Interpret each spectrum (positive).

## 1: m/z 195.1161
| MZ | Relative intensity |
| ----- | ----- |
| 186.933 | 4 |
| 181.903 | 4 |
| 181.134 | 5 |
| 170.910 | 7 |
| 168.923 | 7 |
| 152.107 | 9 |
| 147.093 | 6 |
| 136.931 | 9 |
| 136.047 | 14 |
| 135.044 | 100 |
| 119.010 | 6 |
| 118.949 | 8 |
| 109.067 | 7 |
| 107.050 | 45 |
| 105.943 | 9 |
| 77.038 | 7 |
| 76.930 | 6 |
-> Low-mass fragments fit 77.038 C6H5+. Eluted at 2.5 min.

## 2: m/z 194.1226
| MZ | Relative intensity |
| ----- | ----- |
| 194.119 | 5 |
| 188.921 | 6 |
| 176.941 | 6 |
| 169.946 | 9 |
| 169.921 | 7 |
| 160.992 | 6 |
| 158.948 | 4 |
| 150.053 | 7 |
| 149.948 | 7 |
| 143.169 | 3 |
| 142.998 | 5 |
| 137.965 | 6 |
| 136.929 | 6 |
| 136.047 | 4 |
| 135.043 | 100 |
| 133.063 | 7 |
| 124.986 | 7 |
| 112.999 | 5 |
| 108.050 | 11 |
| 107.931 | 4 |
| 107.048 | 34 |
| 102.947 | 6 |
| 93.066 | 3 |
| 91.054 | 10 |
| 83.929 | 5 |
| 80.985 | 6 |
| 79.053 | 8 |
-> Unassigned. Eluted at 2.1 min.

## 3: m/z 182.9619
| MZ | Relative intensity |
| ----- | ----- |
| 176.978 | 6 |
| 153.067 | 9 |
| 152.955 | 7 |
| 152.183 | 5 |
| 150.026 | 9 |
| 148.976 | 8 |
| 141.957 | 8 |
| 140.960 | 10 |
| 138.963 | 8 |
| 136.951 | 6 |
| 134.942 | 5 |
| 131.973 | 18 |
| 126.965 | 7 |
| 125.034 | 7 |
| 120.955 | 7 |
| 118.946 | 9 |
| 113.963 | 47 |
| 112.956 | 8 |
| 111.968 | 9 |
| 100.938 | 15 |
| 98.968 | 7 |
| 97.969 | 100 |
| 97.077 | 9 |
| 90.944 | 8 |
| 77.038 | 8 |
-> Reads as inorganic or metal-containing ion. Confidence 0.65. Eluted at 2.2 min.

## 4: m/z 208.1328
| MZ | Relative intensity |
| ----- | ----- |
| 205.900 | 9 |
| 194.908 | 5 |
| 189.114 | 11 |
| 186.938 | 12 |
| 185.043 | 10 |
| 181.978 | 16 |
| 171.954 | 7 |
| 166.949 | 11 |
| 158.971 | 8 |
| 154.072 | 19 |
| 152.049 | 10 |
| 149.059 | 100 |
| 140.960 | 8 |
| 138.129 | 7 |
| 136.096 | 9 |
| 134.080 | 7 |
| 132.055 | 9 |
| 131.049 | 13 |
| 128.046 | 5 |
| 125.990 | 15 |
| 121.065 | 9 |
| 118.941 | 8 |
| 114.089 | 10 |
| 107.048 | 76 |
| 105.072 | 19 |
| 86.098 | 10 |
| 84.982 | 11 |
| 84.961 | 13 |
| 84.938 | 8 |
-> Tentative composition C12H18NO2+. Much of the strong signal is not assigned to this ion. Eluted at 2.3 min.

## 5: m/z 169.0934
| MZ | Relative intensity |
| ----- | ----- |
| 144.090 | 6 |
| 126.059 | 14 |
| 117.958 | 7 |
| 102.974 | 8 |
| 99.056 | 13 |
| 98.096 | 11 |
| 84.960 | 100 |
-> Low-mass fragments fit 98.096 C6H12N+. Eluted at 1.1 min.

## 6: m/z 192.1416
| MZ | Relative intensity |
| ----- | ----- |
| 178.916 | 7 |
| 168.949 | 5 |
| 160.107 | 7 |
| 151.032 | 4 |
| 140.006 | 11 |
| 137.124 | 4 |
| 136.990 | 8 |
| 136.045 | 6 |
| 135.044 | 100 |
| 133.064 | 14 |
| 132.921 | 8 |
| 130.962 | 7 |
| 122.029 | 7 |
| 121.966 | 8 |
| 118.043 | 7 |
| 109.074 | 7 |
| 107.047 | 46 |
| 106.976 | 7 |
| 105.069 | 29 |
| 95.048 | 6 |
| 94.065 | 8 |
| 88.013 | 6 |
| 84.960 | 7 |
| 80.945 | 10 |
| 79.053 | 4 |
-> Unknown. Eluted at 2.3 min.

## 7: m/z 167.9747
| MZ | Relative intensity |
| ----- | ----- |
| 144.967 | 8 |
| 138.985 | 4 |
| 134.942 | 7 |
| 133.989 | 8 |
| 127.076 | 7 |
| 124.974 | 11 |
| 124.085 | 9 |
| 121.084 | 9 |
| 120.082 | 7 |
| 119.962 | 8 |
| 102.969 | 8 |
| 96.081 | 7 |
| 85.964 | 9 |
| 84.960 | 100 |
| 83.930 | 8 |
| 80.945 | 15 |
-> Reads as inorganic or metal-containing ion. Confidence 0.65. Eluted at 1.3 min.

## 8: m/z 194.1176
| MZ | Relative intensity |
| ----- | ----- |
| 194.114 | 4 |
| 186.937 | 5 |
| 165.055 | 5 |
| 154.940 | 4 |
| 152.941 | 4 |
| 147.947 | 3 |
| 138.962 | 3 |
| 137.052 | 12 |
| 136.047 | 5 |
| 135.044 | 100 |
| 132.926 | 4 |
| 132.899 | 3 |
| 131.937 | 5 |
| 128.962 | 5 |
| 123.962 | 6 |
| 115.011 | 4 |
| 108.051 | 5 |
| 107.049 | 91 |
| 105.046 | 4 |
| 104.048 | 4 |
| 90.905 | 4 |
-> Ion formula C11H16NO2+; adduct and structure open. A better scan would help confirm this. Confidence 0.97. Eluted at 0.9 min.
Peaks:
  m/z 107.049 C7H7O+ loss of C4H9NO
  m/z 135.044 C8H7O2+ loss of C3H9N

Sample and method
MS platform: maXis
Study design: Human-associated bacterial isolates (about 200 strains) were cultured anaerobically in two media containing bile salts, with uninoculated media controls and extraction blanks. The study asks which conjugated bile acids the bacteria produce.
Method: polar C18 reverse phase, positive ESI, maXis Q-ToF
Run type: pooled QC
Data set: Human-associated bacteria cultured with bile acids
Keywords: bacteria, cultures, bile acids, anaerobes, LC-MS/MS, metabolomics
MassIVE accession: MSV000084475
